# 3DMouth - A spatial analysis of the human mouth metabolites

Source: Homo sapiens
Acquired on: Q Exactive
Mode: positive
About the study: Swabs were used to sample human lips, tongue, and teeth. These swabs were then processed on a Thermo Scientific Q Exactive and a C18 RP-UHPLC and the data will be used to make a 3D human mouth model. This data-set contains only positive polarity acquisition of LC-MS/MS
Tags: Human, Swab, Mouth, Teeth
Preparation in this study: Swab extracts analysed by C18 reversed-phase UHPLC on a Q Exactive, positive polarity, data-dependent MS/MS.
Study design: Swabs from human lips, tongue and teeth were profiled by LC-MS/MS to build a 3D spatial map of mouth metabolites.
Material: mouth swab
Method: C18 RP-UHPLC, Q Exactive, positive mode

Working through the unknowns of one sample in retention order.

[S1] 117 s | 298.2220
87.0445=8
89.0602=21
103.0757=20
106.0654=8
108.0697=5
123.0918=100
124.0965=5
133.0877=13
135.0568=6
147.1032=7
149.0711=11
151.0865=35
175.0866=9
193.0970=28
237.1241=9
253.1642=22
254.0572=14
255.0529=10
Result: Mass differences fit C2H7N to 253.1642. Small ions: 89.0602 C4H9O2+, 87.0445 C4H7O2+. No confident formula. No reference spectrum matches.

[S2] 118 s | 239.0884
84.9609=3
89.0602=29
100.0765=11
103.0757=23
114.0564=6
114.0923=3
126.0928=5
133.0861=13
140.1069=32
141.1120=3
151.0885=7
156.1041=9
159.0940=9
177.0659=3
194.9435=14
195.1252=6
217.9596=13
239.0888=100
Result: The ion is C10H16NaO5+. Another ion of the same compound would help confirm this.

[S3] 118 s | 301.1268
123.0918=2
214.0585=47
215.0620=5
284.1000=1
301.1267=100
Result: C13H18N4NaO3+; most likely C13H18N4O3 as [M+Na]+. No structure assigned. Another ion of the same compound would help confirm this. Estimated probability 0.80.

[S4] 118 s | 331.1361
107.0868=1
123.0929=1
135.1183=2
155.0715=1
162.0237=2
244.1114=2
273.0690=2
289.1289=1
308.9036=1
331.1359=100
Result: Mass differences fit C2H2O to 289.1289. The ion is C13H24NaO8+. Another ion of the same compound would help confirm this.

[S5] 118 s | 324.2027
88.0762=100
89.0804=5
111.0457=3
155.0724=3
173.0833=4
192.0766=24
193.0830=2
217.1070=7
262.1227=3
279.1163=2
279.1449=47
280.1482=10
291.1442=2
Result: Mass differences fit C2H7N to 279.1449. The ion is C14H30NO7+. This scan alone may not settle the call. Estimated probability 0.90.

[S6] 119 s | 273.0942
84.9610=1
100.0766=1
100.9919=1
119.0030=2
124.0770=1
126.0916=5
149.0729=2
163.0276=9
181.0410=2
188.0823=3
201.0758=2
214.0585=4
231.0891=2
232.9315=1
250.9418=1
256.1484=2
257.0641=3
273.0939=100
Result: The ion is C10H18NaO7+. Another ion of the same compound would help confirm this.

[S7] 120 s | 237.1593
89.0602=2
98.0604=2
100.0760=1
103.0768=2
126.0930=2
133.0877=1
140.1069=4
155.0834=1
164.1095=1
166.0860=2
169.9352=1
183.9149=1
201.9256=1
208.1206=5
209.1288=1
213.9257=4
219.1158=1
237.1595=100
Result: Mass differences fit C2H4 to 209.1288. Best ion formula, uncertain: C13H21N2O2+. This scan alone may not settle the call. Estimated probability 0.81.

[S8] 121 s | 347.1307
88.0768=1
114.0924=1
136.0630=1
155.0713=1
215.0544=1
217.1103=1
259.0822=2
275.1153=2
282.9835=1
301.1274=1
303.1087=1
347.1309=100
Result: Mass differences fit CH2O2 to 301.1274. Small ions: 88.0768 C4H10NO+. No confident formula. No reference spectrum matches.

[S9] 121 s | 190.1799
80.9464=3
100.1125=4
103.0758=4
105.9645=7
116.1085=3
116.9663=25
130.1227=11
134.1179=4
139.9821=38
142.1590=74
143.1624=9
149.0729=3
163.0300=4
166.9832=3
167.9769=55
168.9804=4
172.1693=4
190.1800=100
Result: C10H24NO2+; most likely C10H23NO2 as [M+H]+. No structure assigned.

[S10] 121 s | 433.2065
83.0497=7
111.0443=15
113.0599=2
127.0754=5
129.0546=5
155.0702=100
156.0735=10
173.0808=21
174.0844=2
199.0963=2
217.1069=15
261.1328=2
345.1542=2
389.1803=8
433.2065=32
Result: Tentatively 1,4,7,14,17,20-hexaoxacyclohexacosane-8,13,21,26-tetrone, O=C1CCCCC(=O)OCCOCCOC(=O)CCCCC(=O)OCCOCCO1 (C20H32O10, [M+H]+). Class: Carboxylic acids and derivatives. Estimated probability 0.67.
Ranked candidates for C20H32O10 [M+H]+: 0.67 1,4,7,14,17,20-hexaoxacyclohexacosane-8,13,21,26-tetrone, O=C1CCCCC(=O)OCCOCCOC(=O)CCCCC(=O)OCCOCCO1; 0.33 none of these

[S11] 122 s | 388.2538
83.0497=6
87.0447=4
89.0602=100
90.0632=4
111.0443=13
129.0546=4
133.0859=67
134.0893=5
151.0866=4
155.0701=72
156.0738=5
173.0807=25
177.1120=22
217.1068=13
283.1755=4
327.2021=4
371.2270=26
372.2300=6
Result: Mass differences fit NH3 to 371.2270. Tentatively Octaethylene glycol, OCCOCCOCCOCCOCCOCCOCCOCCO (C16H34O9, [M+NH4]+). Class: Organooxygen compounds. Estimated probability 0.54.
Ranked candidates for C16H34O9 [M+NH4]+: 0.54 Octaethylene glycol, OCCOCCOCCOCCOCCOCCOCCOCCO; 0.46 none of these

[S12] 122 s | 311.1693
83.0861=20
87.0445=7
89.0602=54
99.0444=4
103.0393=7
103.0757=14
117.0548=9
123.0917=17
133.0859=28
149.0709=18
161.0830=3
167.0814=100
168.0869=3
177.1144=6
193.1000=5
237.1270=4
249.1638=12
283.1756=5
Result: Best ion formula, uncertain: C13H27O8+. Some main peaks are unassigned, so the spectrum may be mixed.

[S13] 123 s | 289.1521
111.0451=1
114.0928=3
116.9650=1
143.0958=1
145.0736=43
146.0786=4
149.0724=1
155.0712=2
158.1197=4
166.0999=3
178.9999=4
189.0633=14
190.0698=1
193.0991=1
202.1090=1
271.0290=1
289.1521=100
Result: Assigned ions: 189.0633 C8H10N2NaO2+, 145.0736 C7H10N2Na+. Best ion formula, uncertain: C14H22N2NaO3+. Estimated probability 0.69.

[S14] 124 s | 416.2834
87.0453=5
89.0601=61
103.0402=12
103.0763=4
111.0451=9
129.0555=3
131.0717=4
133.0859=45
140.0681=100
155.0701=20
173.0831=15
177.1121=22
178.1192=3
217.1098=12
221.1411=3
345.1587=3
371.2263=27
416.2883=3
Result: Mass differences fit C2H7N to 371.2263. C18H42NO9+; most likely C18H38O9 as [M+NH4]+. No structure assigned. Class: Organooxygen compounds. This scan alone may not settle the call. Estimated probability 0.78.
Ranked candidates for C18H38O9 [M+NH4]+: 0.30 3,6,9,12,15,18,21,24-octaoxahexacosan-1-ol, CCOCCOCCOCCOCCOCCOCCOCCOCCO; 0.70 none of these

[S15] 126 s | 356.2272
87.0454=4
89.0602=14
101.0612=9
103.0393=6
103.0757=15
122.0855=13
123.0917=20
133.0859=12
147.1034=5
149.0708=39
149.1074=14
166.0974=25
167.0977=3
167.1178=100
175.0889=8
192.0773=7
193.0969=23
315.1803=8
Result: Best ion formula, uncertain: C15H34NO8+. This spectrum alone may not be enough to confirm it. Some main peaks are unassigned, so the spectrum may be mixed.
